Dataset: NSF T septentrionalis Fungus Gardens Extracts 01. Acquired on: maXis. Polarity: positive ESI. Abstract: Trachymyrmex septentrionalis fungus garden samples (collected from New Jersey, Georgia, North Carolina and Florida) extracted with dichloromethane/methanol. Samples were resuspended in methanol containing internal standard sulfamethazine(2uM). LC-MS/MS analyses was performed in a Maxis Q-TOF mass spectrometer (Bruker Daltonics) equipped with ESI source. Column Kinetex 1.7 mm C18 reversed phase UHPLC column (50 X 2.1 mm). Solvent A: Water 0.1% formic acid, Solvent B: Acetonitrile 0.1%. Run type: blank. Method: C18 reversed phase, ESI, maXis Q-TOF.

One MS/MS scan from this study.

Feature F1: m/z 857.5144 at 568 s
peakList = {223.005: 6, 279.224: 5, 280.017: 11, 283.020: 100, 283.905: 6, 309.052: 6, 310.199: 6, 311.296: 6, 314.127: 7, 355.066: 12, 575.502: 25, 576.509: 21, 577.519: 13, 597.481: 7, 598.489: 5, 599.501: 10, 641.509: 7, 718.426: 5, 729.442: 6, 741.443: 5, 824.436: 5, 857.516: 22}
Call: Fragment formulas: 577.519 C37H69O4+, 283.020 C6H13NaO9P+, 223.005 C4H8NaO9+. Probably PI 34:2, C43H79O13P, as [M+Na]+. (p = 0.74)
